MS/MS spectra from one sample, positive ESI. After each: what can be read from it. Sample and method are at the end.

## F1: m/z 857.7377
[165.0903]=100 [C10H13O2+]
[166.0930]=13
[179.1067]=13 [C11H15O2+]
[307.2633]=84
[308.2665]=17
[428.3657]=14 [C29H48O2+•]
[441.3727]=40 [C30H49O2+]
[442.3762]=14
[443.3891]=16 [C30H51O2+]
[857.7341]=55 [precursor]
Annotation: Best ion formula, uncertain: C58H97O4+. This ion alone may not settle the call. It comes off at 10.7 min.

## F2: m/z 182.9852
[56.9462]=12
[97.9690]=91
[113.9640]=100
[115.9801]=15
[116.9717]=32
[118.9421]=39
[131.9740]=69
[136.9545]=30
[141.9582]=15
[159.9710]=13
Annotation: Reads as inorganic or metal-containing ion. It comes off at 13.4 min.

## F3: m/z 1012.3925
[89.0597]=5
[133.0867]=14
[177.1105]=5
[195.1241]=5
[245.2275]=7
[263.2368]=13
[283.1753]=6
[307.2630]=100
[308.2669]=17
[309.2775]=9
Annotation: By mass alone: 89.0597 C4H9O2+. It comes off at 10.8 min.

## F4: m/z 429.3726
[151.0753]=12 [C9H11O2+]
[163.1116]=12 [C11H15O+]
[164.0831]=11 [C10H12O2+•]
[165.0913]=100 [C10H13O2+]
[166.0945]=11
[167.0704]=21
[177.0914]=15 [C11H13O2+]
[191.1063]=14 [C12H15O2+]
[205.1225]=15 [C13H17O2+]
[429.3734]=11 [precursor]
Annotation: Best ion formula, uncertain: C29H49O2+. It comes off at 10.7 min.
Structure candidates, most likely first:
Cc1c(C)c2c(c(C)c1O)C=CC(C)(CCCC(C)CCCC(C)CCCC(C)C)O2 as [M+H]+: 0.30
Tocopherylquinone, CC1=C(C)C(=O)C(CCC(C)(O)CCCC(C)CCCC(C)CCCC(C)C)=C(C)C1=O as [M+H-H2O]+: 0.07
something else: 0.63

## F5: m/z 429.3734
[164.0823]=25 [C10H12O2+•]
[165.0607]=7
[165.0909]=100 [C10H13O2+]
[166.0930]=16
[167.0710]=18
[177.0923]=13
[191.1042]=8
[205.1230]=16 [C13H17O2+]
[427.3438]=9
[429.3739]=16 [precursor]
Annotation: Ion formula C29H49O2+; adduct and structure open. A better scan would help confirm this. It comes off at 11.2 min.

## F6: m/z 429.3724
[149.0977]=11
[163.1116]=8 [C11H15O+]
[164.0838]=6
[165.0907]=100 [C10H13O2+]
[166.0947]=10
[177.0902]=12 [C11H13O2+]
[191.1055]=10 [C12H15O2+]
[205.1210]=17 [C13H17O2+]
[219.1381]=6 [C14H19O2+]
[429.3742]=10 [precursor]
Annotation: Best ion formula, uncertain: C29H49O2+. It comes off at 9.4 min.
Structure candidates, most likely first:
Cc1c(C)c2c(c(C)c1O)C=CC(C)(CCCC(C)CCCC(C)CCCC(C)C)O2 as [M+H]+: 0.30
Tocopherylquinone, CC1=C(C)C(=O)C(CCC(C)(O)CCCC(C)CCCC(C)CCCC(C)C)=C(C)C1=O as [M+H-H2O]+: 0.07
something else: 0.63

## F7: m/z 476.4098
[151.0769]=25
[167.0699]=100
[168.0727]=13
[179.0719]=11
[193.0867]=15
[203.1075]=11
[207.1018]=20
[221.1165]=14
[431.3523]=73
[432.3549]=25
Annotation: Neutral losses: C2H7N to 431.3523. Formula candidates: C30H54NO3+, score 0.75. Top candidate: [M+H]+ of C30H53NO3. If C30H54NO3+: main product ions: 431.3523 C28H47O3+, 221.1165 C13H17O3+, 207.1018 C12H15O3+, 203.1075 C13H15O2+, 193.0867 C11H13O3+, 167.0699 C9H11O3+. It comes off at 10.7 min.

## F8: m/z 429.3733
[149.0944]=7
[163.1094]=7
[164.0825]=11 [C10H12O2+•]
[165.0910]=100 [C10H13O2+]
[166.0949]=12
[177.0905]=9 [C11H13O2+]
[191.1079]=8
[205.1227]=9 [C13H17O2+]
[219.1360]=7
[429.3752]=12 [precursor]
Annotation: Ion formula C29H49O2+; adduct and structure open. Class: Prenol lipids. A better scan would help confirm this. It comes off at 9.1 min.
Structure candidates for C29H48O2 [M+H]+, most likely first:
C=C(C)CCCC(C)CCCC(C)CCCC1(C)CCc2c(C)c(O)c(C)c(C)c2O1: 0.30
C=C(C)C(CCC(C)CCCC(C)C)CCC1(C)CCc2c(C)c(O)c(C)c(C)c2O1: 0.03
something else: 0.67

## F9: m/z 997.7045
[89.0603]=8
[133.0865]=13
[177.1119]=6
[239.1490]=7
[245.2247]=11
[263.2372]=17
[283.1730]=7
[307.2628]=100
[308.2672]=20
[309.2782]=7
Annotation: By mass alone: 89.0603 C4H9O2+. It comes off at 13.1 min.

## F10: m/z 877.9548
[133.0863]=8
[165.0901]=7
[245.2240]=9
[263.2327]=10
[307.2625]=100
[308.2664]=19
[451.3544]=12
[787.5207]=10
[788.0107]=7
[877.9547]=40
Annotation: No confident match or formula. It comes off at 11.3 min.

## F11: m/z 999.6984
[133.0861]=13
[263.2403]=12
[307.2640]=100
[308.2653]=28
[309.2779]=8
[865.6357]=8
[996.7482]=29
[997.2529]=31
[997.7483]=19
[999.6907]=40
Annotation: No annotation. It comes off at 12.3 min.

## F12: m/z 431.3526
[151.0757]=26 [C9H11O2+]
[164.0823]=10 [C10H12O2+•]
[165.0540]=13 [C9H9O3+]
[165.0910]=100 [C10H13O2+]
[166.0950]=12
[167.0699]=52 [C9H11O3+]
[177.0909]=14 [C11H13O2+]
[191.1071]=15 [C12H15O2+]
[193.0859]=10 [C11H13O3+]
[205.1224]=13 [C13H17O2+]
Annotation: Best ion formula, uncertain: C28H47O3+. A better scan would help confirm this. It comes off at 10.6 min.
Structure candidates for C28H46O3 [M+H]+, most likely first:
CC1=C(C)C2=C(CCC(C)(CCCC(C)CCCC(C)CCCC(C)C)O2)C(=O)C1=O: 0.07
CC(=CCC1=C(O)C(C)=C(C)C(=O)C1=O)CCCC(C)CCCC(C)CCCC(C)C: 0.04
Cc1c(O)cc2c(c1C)OC(C)(CCCC(C)CCCC(C)CCCC(C)C)CC2=O: 0.03
something else: 0.86

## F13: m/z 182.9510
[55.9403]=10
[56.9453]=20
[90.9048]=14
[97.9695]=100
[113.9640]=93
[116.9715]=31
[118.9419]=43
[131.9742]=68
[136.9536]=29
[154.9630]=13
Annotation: Reads as inorganic or metal-containing ion. It comes off at 13.5 min.

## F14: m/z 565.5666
[281.2972]=20
[282.2792]=100 [C18H36NO+]
[283.2831]=20
[299.3044]=22 [C18H39N2O+]
[309.3276]=16 [C20H41N2+]
[310.3105]=98 [C20H40NO+]
[311.3145]=23
[327.3379]=27 [C20H43N2O+]
[328.3371]=5
[565.5624]=15 [precursor]
Annotation: Tentatively N-[2-(hexadecanoylamino)ethyl]octadecanamide, CCCCCCCCCCCCCCCCCC(=O)NCCNC(=O)CCCCCCCCCCCCCCC or a related isomer (C36H72N2O2, [M+H]+). Class: Fatty Acyls. It comes off at 11.2 min.
Structure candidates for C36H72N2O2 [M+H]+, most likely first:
N-[2-(hexadecanoylamino)ethyl]octadecanamide, CCCCCCCCCCCCCCCCCC(=O)NCCNC(=O)CCCCCCCCCCCCCCC: 0.43
something else: 0.57

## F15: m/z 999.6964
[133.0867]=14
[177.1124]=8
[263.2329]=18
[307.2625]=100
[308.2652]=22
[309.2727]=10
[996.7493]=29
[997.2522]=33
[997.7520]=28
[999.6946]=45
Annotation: Not annotated. It comes off at 12.2 min.

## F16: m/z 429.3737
[136.0756]=13
[137.0973]=9
[163.1122]=7 [C11H15O+]
[164.0727]=59
[165.0913]=100 [C10H13O2+]
[166.0957]=11
[177.0888]=10
[191.1075]=8 [C12H15O2+]
[205.1237]=8
[429.3733]=14 [precursor]
Annotation: Likely formula C29H48O2 ([M+H]+, ion C29H49O2+). A better scan would help confirm this. It comes off at 8.8 min.
Structure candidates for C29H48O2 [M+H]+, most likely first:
Cc1c(C)c2c(c(C)c1O)CCC(C)(C=CCC(C)CCCC(C)CCCC(C)C)O2: 0.15
Cc1c(C)c2c(c(C)c1O)CCC(C)(CCCC(C)CCCC(C)CCC1CC1C)O2: 0.04
C=C(C)C(CCC(C)CCCC(C)C)CCC1(C)CCc2c(C)c(O)c(C)c(C)c2O1: 0.04
CCCCCCCCCCCCCC=CCC1(C)CCc2c(C)c(O)c(C)c(C)c2O1: 0.03
something else: 0.74

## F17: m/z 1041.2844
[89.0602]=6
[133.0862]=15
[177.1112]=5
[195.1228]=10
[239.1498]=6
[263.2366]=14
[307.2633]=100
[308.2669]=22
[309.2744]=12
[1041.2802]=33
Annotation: By mass alone: 89.0602 C4H9O2+. It comes off at 11.1 min.

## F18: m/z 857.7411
[165.0914]=100 [C10H13O2+]
[166.0962]=18
[307.2619]=25
[427.3547]=14 [C29H47O2+]
[428.3693]=21
[429.3709]=36 [C29H49O2+]
[441.3698]=39
[442.3775]=16
[591.4400]=11 [C39H59O4+]
[857.7349]=50 [precursor]
Annotation: Best ion formula, uncertain: C58H97O4+. This ion alone may not settle the call. It comes off at 9.8 min.

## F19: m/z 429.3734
[137.0991]=6
[149.0965]=14 [C10H13O+]
[163.1113]=11 [C11H15O+]
[164.0813]=9
[165.0916]=100 [C10H13O2+]
[166.0926]=11
[177.0910]=10 [C11H13O2+]
[205.1215]=13 [C13H17O2+]
[219.1358]=7
[429.3732]=13 [precursor]
Annotation: Likely formula C29H48O2 ([M+H]+, ion C29H49O2+). Class: Prenol lipids. It comes off at 9.1 min.
Structure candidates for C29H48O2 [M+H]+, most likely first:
C=C(C)CCCC(C)CCCC(C)CCCC1(C)CCc2c(C)c(O)c(C)c(C)c2O1: 0.30
C=C(C)C(CCC(C)CCCC(C)C)CCC1(C)CCc2c(C)c(O)c(C)c(C)c2O1: 0.03
something else: 0.67

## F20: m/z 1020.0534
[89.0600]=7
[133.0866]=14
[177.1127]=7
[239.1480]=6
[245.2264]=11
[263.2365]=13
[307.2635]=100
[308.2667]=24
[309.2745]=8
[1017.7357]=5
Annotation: By mass alone: 89.0600 C4H9O2+. It comes off at 11.0 min.

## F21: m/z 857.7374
[165.0904]=100 [C10H13O2+]
[307.2654]=39
[428.3635]=29 [C29H48O2+•]
[429.3708]=31 [C29H49O2+]
[430.3754]=10
[441.3734]=29 [C30H49O2+]
[442.3781]=10
[443.3895]=14 [C30H51O2+]
[591.4401]=12 [C39H59O4+]
[857.7358]=68 [precursor]
Annotation: Best ion formula, uncertain: C58H97O4+. This ion alone may not settle the call. It comes off at 9.9 min.

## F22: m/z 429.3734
[149.0947]=9
[163.1111]=13 [C11H15O+]
[164.0812]=7
[165.0909]=100 [C10H13O2+]
[166.0945]=11
[177.0904]=16 [C11H13O2+]
[191.1064]=11 [C12H15O2+]
[205.1230]=15 [C13H17O2+]
[219.1384]=5 [C14H19O2+]
[429.3754]=11 [precursor]
Annotation: Likely formula C29H48O2 ([M+H]+, ion C29H49O2+). Class: Prenol lipids. It comes off at 9.4 min.
Structure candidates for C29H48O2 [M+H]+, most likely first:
C=C(C)CCCC(C)CCCC(C)CCCC1(C)CCc2c(C)c(O)c(C)c(C)c2O1: 0.30
C=C(C)C(CCC(C)CCCC(C)C)CCC1(C)CCc2c(C)c(O)c(C)c(C)c2O1: 0.03
something else: 0.67

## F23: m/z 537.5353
[281.2947]=20 [C18H37N2+]
[282.2786]=100 [C18H36NO+]
[283.2812]=24
[299.3052]=27 [C18H39N2O+]
[300.3081]=3
[537.5360]=2 [precursor]
Annotation: Tentatively N-[2-(hexadecanoylamino)ethyl]hexadecanamide, CCCCCCCCCCCCCCCC(=O)NCCNC(=O)CCCCCCCCCCCCCCC or a related isomer (C34H68N2O2, [M+H]+). Class: Fatty Acyls. It comes off at 11.9 min.
Structure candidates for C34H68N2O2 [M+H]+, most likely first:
N-[2-(hexadecanoylamino)ethyl]hexadecanamide, CCCCCCCCCCCCCCCC(=O)NCCNC(=O)CCCCCCCCCCCCCCC: 0.68
something else: 0.32

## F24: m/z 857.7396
[165.0910]=100 [C10H13O2+]
[166.0934]=9
[307.2636]=31
[428.3640]=28 [C29H48O2+•]
[429.3696]=19
[441.3737]=25 [C30H49O2+]
[442.3724]=8
[443.3866]=10 [C30H51O2+]
[590.4323]=8
[857.7336]=70 [precursor]
Annotation: Best ion formula, uncertain: C58H97O4+. This ion alone may not settle the call. It comes off at 10.2 min.

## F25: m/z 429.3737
[149.0954]=8 [C10H13O+]
[163.1124]=9 [C11H15O+]
[164.0830]=13 [C10H12O2+•]
[165.0909]=100 [C10H13O2+]
[166.0938]=10
[167.0701]=7
[177.0911]=12 [C11H13O2+]
[191.1060]=11 [C12H15O2+]
[205.1219]=14 [C13H17O2+]
[429.3723]=11 [precursor]
Annotation: Likely formula C29H48O2 ([M+H]+, ion C29H49O2+). Class: Prenol lipids. It comes off at 10.1 min.
Structure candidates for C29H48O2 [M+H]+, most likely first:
C=C(C)CCCC(C)CCCC(C)CCCC1(C)CCc2c(C)c(O)c(C)c(C)c2O1: 0.30
C=C(C)C(CCC(C)CCCC(C)C)CCC1(C)CCc2c(C)c(O)c(C)c(C)c2O1: 0.03
something else: 0.67

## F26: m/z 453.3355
[187.0362]=100 [C9H8NaO3+]
[188.0408]=12
[205.0445]=7
[307.2656]=5
[453.3323]=40 [precursor]
Annotation: Best ion formula, uncertain: C28H46NaO3+. It comes off at 10.0 min.
Structure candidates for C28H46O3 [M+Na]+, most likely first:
Cc1c(O)cc2c(c1C=O)OC(C)(CCCC(C)CCCC(C)CCCC(C)C)CC2: 0.11
Cc1cc(O)c(C=O)c2c1OC(C)(CCCC(C)CCCC(C)CCCC(C)C)CC2: 0.10
CC(=O)c1c(O)ccc2c1OC(C)(CCCC(C)CCCC(C)CCCC(C)C)CC2: 0.06
CC(=O)c1cc2c(cc1O)OC(C)(CCCC(C)CCCC(C)CCCC(C)C)CC2: 0.04
something else: 0.69

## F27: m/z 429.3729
[137.0955]=5 [C9H13O+]
[149.0963]=12 [C10H13O+]
[163.1115]=14 [C11H15O+]
[165.0909]=100 [C10H13O2+]
[166.0948]=9
[177.0912]=14 [C11H13O2+]
[191.1052]=11
[205.1222]=16 [C13H17O2+]
[219.1383]=8 [C14H19O2+]
[429.3721]=14 [precursor]
Annotation: Likely formula C29H48O2 ([M+H]+, ion C29H49O2+). It comes off at 13.2 min.
Structure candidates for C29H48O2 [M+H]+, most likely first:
C=C(C)CCCC(C)CCCC(C)CCCC1(C)CCc2c(C)c(O)c(C)c(C)c2O1: 0.30
C=C(C)C(CCC(C)CCCC(C)C)CCC1(C)CCc2c(C)c(O)c(C)c(C)c2O1: 0.03
something else: 0.67

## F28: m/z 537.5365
[281.2942]=16 [C18H37N2+]
[282.2792]=100 [C18H36NO+]
[283.2816]=21
[284.2861]=3
[299.3053]=21 [C18H39N2O+]
[300.3101]=4
Annotation: Tentatively N-[2-(hexadecanoylamino)ethyl]hexadecanamide, CCCCCCCCCCCCCCCC(=O)NCCNC(=O)CCCCCCCCCCCCCCC or a related isomer (C34H68N2O2, [M+H]+). Class: Fatty Acyls. It comes off at 10.9 min.
Structure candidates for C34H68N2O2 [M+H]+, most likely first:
N-[2-(hexadecanoylamino)ethyl]hexadecanamide, CCCCCCCCCCCCCCCC(=O)NCCNC(=O)CCCCCCCCCCCCCCC: 0.68
something else: 0.32

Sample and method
MS platform: maXis
Method: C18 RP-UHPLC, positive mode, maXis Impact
Run type: blank
Data set: GFOP - Food - Plate8 normalLQ
